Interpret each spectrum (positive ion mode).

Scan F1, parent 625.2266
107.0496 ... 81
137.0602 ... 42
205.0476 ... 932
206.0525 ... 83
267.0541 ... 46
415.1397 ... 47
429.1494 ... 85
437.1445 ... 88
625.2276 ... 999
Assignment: Best ion formula, uncertain: C31H38NaO12+. RT = 652 s.
Fragment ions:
107.0496 C7H7O+
137.0602 C8H9O2+
205.0476 C9H10NaO4+
437.1445 C19H26NaO10+ loss of C12H12O2
625.2276 C31H38NaO12+ (precursor)

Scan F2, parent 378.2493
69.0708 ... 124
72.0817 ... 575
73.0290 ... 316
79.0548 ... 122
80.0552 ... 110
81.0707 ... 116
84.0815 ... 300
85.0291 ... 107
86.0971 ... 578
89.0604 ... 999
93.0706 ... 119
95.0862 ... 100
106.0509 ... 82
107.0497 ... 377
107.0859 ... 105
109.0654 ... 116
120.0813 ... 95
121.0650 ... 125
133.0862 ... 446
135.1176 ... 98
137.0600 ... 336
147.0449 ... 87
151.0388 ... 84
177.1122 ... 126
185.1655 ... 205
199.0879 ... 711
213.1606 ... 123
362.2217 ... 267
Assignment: Small ions: 135.1176 C10H15+, 133.0862 C6H13O3+, 121.0650 C8H9O+, 120.0813 C8H10N+, 109.0654 C7H9O+, 107.0859 C8H11+, 107.0497 C7H7O+, 106.0509 C3H8NO3+, 95.0862 C7H11+, 93.0706 C7H9+, 89.0604 C4H9O2+, 86.0971 C5H12N+, 85.0291 C4H5O2+, 84.0815 C5H10N+, 81.0707 C6H9+, 79.0548 C6H7+, 73.0290 C3H5O2+, 72.0817 C4H10N+, 69.0708 C5H9+. Often a marker: 133.0862 (polyethylene glycol unit), 89.0604 (polyethylene glycol unit), 86.0971 (leucine or isoleucine immonium); isomers are possible. RT = 637 s

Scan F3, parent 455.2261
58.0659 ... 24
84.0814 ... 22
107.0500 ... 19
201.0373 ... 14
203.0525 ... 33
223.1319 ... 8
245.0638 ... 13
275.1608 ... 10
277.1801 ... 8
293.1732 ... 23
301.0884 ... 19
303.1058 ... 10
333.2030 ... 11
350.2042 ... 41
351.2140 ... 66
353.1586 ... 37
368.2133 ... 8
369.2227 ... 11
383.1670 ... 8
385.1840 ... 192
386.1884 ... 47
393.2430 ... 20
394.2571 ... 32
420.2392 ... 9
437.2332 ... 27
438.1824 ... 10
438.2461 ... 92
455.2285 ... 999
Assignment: Losses from the precursor: C6H10O5 to 293.1732. Small ions: 107.0500 C7H7O+, 84.0814 C5H10N+, 58.0659 C3H8N+. RT = 635 s

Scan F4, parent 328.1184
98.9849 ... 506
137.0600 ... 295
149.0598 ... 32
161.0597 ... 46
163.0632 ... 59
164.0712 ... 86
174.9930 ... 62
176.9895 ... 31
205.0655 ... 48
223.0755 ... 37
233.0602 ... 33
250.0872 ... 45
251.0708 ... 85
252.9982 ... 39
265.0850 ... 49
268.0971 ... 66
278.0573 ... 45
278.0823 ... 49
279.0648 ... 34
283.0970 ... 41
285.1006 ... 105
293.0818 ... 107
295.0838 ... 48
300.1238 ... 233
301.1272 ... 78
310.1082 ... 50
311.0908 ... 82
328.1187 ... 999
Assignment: Best ion formula, uncertain: C18H18NO5+. RT = 634 s.
Fragment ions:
137.0600 C8H9O2+ loss of C10H9NO3
149.0598 C9H9O2+ loss of C9H9NO3
161.0597 C10H9O2+ loss of C8H9NO3
163.0632 C9H9NO2+•
164.0712 C9H10NO2+ loss of C9H8O3
205.0655 C15H9O+ loss of C3H9NO4
233.0602 C16H9O2+ loss of C2H9NO3
250.0872 C16H12NO2+ loss of C2H6O3
251.0708 C16H11O3+ loss of C2H7NO2
278.0823 C17H12NO3+ loss of CH6O2
285.1006 C16H15NO4+•
293.0818 C18H13O4+ loss of H2O + NH3
300.1238 C17H18NO4+ loss of CO
310.1082 C18H16NO4+ loss of H2O
328.1187 C18H18NO5+ (precursor)

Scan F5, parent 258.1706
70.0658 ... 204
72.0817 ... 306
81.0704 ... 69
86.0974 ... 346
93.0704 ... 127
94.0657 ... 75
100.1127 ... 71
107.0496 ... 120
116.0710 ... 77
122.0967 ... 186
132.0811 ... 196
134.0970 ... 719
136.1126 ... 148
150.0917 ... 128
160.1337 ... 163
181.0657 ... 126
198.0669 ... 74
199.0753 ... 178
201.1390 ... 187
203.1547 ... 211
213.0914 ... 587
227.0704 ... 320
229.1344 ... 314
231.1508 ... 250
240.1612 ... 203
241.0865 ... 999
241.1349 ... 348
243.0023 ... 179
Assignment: Best ion formula, uncertain: C13H24NO4+. This spectrum alone may not be enough to confirm it. RT = 643 s

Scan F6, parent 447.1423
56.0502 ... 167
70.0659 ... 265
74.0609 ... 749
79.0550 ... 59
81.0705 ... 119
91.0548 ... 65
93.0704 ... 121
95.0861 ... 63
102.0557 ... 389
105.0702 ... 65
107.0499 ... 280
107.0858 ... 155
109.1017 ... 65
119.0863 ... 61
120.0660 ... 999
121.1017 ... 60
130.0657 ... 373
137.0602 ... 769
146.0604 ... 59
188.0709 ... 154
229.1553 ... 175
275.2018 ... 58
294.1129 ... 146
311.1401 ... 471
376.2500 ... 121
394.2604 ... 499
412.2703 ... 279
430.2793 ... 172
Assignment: Small ions: 146.0604 C9H8NO+, 130.0657 C9H8N+, 121.1017 C9H13+, 120.0660 C4H10NO3+, 119.0863 C9H11+, 109.1017 C8H13+, 107.0858 C8H11+, 107.0499 C7H7O+, 105.0702 C8H9+, 102.0557 C4H8NO2+, 95.0861 C7H11+, 93.0704 C7H9+, 91.0548 C7H7+, 81.0705 C6H9+, 79.0550 C6H7+, 74.0609 C3H8NO+, 70.0659 C4H8N+, 56.0502 C3H6N+. Often a marker: 130.0657 (indole methylene), 70.0659 (proline immonium); isomers are possible. RT = 658 s

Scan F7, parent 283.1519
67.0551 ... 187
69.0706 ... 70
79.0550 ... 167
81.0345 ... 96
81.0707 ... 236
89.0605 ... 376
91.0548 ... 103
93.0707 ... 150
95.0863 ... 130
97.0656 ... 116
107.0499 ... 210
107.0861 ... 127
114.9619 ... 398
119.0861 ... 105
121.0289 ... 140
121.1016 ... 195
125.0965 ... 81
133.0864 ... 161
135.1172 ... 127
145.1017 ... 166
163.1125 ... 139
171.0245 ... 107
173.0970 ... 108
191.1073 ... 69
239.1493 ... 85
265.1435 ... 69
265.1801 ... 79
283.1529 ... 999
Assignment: Best ion formula, uncertain: C13H24NaO5+. RT = 634 s.
Fragment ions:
67.0551 C5H7+
69.0706 C5H9+
79.0550 C6H7+
81.0345 C5H5O+
81.0707 C6H9+
89.0605 C4H9O2+ loss of C9H15NaO3
91.0548 C7H7+ loss of C6H17NaO5
93.0707 C7H9+ loss of C6H15NaO5
95.0863 C7H11+ loss of C6H13NaO5
97.0656 C6H9O+ loss of C7H15NaO4
107.0499 C7H7O+ loss of C6H17NaO4
107.0861 C8H11+ loss of C5H13NaO5
119.0861 C9H11+ loss of C4H13NaO5
121.0289 C7H5O2+ loss of C6H19NaO3
121.1016 C9H13+ loss of C4H11NaO5
125.0965 C8H13O+ loss of C5H11NaO4
133.0864 C6H13O3+ loss of C7H11NaO2
135.1172 C10H15+ loss of C3H9NaO5
145.1017 C11H13+ loss of C2H11NaO5
163.1125 C11H15O+ loss of C2H9NaO4
173.0970 C12H13O+ loss of CH11NaO4
191.1073 C12H15O2+ loss of CH9NaO3
283.1529 C13H24NaO5+ (precursor)

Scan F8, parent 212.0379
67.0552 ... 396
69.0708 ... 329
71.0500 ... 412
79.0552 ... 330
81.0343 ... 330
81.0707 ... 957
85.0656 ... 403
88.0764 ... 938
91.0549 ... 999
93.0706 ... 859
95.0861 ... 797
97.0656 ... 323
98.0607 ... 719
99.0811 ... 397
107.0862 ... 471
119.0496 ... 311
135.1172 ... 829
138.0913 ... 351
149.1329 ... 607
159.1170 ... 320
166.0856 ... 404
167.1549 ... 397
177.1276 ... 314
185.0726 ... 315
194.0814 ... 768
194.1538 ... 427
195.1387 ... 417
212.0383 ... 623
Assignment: Ranked ion formulas (unconfirmed): C9H10NO3S+, score 0.66. Top candidate: [M+H]+ of C9H9NO3S. Under C9H10NO3S+: peaks explained: 119.0496 C8H7O+, 98.0607 C5H8NO+, 97.0656 C6H9O+, 93.0706 C7H9+, 91.0549 C7H7+, 81.0707 C6H9+, 81.0343 C5H5O+, 79.0552 C6H7+, 71.0500 C4H7O+, 67.0552 C5H7+. RT = 631 s

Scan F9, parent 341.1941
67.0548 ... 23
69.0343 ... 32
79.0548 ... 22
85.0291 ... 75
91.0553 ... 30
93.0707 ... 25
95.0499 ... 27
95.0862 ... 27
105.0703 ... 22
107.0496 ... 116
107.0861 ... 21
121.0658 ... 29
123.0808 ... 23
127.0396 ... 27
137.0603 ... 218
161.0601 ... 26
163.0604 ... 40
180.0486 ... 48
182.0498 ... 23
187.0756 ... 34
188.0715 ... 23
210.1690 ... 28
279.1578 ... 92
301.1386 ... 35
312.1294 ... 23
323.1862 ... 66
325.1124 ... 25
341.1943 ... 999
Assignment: Small ions: 127.0396 C6H7O3+, 123.0808 C8H11O+, 121.0658 C8H9O+, 107.0861 C8H11+, 107.0496 C7H7O+, 105.0703 C8H9+, 95.0862 C7H11+, 95.0499 C6H7O+, 93.0707 C7H9+, 85.0291 C4H5O2+, 79.0548 C6H7+, 69.0343 C4H5O+, 67.0548 C5H7+. Ranked ion formulas (unconfirmed): C16H30NaO6+, score 0.19. RT = 655 s

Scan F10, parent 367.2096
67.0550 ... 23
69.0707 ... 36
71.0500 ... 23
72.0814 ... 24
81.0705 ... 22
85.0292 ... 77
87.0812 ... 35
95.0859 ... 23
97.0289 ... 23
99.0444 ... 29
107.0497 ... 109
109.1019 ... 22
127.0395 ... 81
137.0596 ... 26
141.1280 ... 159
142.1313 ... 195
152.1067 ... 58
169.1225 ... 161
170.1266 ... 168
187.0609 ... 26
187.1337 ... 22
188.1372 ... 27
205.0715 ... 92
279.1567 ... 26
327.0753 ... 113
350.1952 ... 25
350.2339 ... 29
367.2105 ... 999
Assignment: C18H32NaO6+; most likely C18H32O6 as [M+Na]+. No structure assigned. Another ion of the same compound would help confirm this. RT = 653 s.
Fragment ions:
67.0550 C5H7+
69.0707 C5H9+
71.0500 C4H7O+
81.0705 C6H9+
85.0292 C4H5O2+
87.0812 C5H11O+
95.0859 C7H11+
97.0289 C5H5O2+
99.0444 C5H7O2+
107.0497 C7H7O+
109.1019 C8H13+
127.0395 C6H7O3+
137.0596 C8H9O2+
141.1280 C9H17O+
169.1225 C10H17O2+ loss of C8H15NaO4
187.0609 C8H11O5+ loss of C10H21NaO
187.1337 C10H19O3+ loss of C8H13NaO3
205.0715 C8H13O6+ loss of C10H19Na
367.2105 C18H32NaO6+ (precursor)

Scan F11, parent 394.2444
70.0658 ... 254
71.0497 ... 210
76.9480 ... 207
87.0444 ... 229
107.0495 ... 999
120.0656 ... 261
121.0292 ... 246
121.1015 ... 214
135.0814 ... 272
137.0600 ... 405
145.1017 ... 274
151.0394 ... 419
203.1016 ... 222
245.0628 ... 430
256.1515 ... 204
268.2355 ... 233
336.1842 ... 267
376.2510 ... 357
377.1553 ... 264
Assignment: Small ions: 151.0394 C8H7O3+, 145.1017 C11H13+, 135.0814 C9H11O+, 121.1015 C9H13+, 107.0495 C7H7O+, 87.0444 C4H7O2+, 71.0497 C4H7O+, 70.0658 C4H8N+. Often a marker: 70.0658 (proline immonium); isomers are possible. RT = 655 s

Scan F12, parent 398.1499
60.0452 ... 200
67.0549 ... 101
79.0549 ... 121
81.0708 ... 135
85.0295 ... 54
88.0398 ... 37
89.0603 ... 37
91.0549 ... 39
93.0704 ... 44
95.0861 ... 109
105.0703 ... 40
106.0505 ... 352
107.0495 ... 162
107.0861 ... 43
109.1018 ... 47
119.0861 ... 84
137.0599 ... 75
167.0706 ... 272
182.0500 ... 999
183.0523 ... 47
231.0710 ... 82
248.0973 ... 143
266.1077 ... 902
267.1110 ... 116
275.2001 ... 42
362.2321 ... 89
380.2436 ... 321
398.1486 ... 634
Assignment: Losses from the precursor: C5H8O4 to 266.1077. Small ions: 119.0861 C9H11+, 107.0495 C7H7O+, 106.0505 C3H8NO3+, 95.0861 C7H11+, 81.0708 C6H9+, 79.0549 C6H7+, 67.0549 C5H7+. RT = 633 s

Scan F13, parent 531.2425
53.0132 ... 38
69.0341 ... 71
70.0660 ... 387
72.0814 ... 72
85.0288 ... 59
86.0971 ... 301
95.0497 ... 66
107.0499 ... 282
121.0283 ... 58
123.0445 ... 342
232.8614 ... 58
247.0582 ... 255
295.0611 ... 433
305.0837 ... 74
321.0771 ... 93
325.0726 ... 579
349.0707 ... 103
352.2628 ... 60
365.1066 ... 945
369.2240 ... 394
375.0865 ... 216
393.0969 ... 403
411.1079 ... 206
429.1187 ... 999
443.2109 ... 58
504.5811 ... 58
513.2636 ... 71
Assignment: Small ions: 123.0445 C7H7O2+, 107.0499 C7H7O+, 95.0497 C6H7O+, 86.0971 C5H12N+, 85.0288 C4H5O2+, 72.0814 C4H10N+, 70.0660 C4H8N+, 69.0341 C4H5O+. Often a marker: 86.0971 (leucine or isoleucine immonium), 70.0660 (proline immonium); isomers are possible. RT = 657 s

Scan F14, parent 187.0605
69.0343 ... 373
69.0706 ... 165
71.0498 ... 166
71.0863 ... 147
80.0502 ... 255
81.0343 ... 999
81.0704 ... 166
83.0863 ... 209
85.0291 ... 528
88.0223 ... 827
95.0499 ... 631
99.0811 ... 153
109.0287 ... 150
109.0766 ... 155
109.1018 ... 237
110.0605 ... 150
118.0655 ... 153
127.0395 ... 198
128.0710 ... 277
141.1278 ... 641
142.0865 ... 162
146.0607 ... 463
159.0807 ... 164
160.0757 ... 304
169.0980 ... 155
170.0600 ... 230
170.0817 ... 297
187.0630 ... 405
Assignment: Composition C8H11O5+; not identified further. RT = 651 s

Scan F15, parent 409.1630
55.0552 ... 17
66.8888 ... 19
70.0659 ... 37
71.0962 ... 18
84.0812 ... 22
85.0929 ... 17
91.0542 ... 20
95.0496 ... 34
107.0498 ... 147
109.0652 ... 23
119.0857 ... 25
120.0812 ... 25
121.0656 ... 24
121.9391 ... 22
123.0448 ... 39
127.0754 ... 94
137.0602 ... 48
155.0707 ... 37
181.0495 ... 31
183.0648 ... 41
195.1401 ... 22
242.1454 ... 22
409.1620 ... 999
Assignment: Small ions: 155.0707 C8H11O3+, 123.0448 C7H7O2+, 121.0656 C8H9O+, 120.0812 C8H10N+, 119.0857 C9H11+, 109.0652 C7H9O+, 107.0498 C7H7O+, 95.0496 C6H7O+, 91.0542 C7H7+, 84.0812 C5H10N+, 70.0659 C4H8N+. Often a marker: 120.0812 (phenylalanine immonium), 70.0659 (proline immonium); isomers are possible. RT = 640 s

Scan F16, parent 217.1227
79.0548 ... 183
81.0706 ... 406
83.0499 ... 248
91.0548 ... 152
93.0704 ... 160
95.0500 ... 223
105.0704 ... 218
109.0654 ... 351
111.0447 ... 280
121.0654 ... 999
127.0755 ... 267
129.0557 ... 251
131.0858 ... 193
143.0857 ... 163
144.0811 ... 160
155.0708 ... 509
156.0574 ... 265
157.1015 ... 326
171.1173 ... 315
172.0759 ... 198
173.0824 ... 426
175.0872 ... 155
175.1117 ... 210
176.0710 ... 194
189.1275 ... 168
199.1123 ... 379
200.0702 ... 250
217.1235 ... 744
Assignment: Losses from the precursor: H2O to 199.1123, C2H2O to 175.1117, CH2O2 to 171.1173, C2H4O2 to 157.1015. Small ions: 171.1173 C13H15+, 144.0811 C10H10N+, 131.0858 C10H11+, 121.0654 C8H9O+, 111.0447 C6H7O2+, 109.0654 C7H9O+, 105.0704 C8H9+, 95.0500 C6H7O+, 93.0704 C7H9+, 91.0548 C7H7+, 83.0499 C5H7O+, 81.0706 C6H9+, 79.0548 C6H7+. Often a marker: 91.0548 (benzyl or tropylium); isomers are possible. RT = 647 s

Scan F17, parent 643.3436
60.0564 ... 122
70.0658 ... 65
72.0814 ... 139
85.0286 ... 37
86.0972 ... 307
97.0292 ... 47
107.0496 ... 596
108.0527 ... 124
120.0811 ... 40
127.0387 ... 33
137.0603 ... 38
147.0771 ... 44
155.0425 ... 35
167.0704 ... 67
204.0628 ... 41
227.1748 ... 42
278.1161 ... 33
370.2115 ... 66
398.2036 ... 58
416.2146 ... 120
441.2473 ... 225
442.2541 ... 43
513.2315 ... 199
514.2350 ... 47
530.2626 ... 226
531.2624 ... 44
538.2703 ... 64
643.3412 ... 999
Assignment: Small ions: 147.0771 C5H11N2O3+, 120.0811 C8H10N+, 107.0496 C7H7O+, 97.0292 C5H5O2+, 86.0972 C5H12N+, 85.0286 C4H5O2+, 72.0814 C4H10N+, 70.0658 C4H8N+. Often a marker: 86.0972 (leucine or isoleucine immonium); isomers are possible. RT = 630 s

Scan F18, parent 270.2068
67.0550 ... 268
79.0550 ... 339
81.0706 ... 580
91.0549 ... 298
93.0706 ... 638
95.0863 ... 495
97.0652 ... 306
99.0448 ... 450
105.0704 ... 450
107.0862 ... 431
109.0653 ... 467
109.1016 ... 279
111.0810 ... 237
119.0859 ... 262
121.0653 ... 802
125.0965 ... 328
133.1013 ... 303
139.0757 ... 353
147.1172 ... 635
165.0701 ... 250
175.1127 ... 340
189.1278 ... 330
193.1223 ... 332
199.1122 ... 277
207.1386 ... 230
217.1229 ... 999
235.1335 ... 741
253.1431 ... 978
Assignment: Best ion formula, uncertain: C15H28NO3+. RT = 643 s.
Fragment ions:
67.0550 C5H7+
79.0550 C6H7+ loss of C9H21NO3
81.0706 C6H9+ loss of C9H19NO3
91.0549 C7H7+ loss of C8H21NO3
93.0706 C7H9+ loss of C8H19NO3
95.0863 C7H11+ loss of C8H17NO3
97.0652 C6H9O+ loss of C9H19NO2
99.0448 C5H7O2+ loss of C10H21NO
105.0704 C8H9+ loss of C7H19NO3
107.0862 C8H11+ loss of C7H17NO3
109.0653 C7H9O+ loss of C8H19NO2
109.1016 C8H13+ loss of C7H15NO3
111.0810 C7H11O+ loss of C8H17NO2
119.0859 C9H11+ loss of C6H17NO3
121.0653 C8H9O+ loss of C7H19NO2
125.0965 C8H13O+ loss of C7H15NO2
133.1013 C10H13+ loss of C5H15NO3
139.0757 C8H11O2+ loss of C7H17NO
147.1172 C11H15+ loss of C4H13NO3
175.1127 C12H15O+ loss of C3H13NO2
189.1278 C13H17O+ loss of C2H11NO2
207.1386 C13H19O2+ loss of C2H9NO

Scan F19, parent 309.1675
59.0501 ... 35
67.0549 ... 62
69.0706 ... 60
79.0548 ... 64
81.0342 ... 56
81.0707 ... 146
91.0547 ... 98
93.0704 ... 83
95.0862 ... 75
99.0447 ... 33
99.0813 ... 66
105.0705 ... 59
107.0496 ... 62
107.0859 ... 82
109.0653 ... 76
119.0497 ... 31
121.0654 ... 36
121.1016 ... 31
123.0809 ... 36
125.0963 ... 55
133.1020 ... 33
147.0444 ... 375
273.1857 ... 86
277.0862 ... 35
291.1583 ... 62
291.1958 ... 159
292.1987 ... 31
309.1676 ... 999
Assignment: C15H26NaO5+; most likely C15H26O5 as [M+Na]+. No structure assigned. RT = 633 s.
Fragment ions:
59.0501 C3H7O+
67.0549 C5H7+
69.0706 C5H9+
79.0548 C6H7+
81.0342 C5H5O+
81.0707 C6H9+
91.0547 C7H7+
93.0704 C7H9+
95.0862 C7H11+
99.0447 C5H7O2+
99.0813 C6H11O+
105.0705 C8H9+
107.0496 C7H7O+
107.0859 C8H11+
109.0653 C7H9O+
119.0497 C8H7O+ loss of C7H19NaO4
121.0654 C8H9O+ loss of C7H17NaO4
121.1016 C9H13+ loss of C6H13NaO5
123.0809 C8H11O+ loss of C7H15NaO4
125.0963 C8H13O+ loss of C7H13NaO4
133.1020 C10H13+ loss of C5H13NaO5
147.0444 C9H7O2+ loss of C6H19NaO3
291.1583 C15H24NaO4+ loss of H2O
309.1676 C15H26NaO5+ (precursor)

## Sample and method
Source: Cyrtopodium glutiniferum
MS platform: Q Exactive Plus
Preparation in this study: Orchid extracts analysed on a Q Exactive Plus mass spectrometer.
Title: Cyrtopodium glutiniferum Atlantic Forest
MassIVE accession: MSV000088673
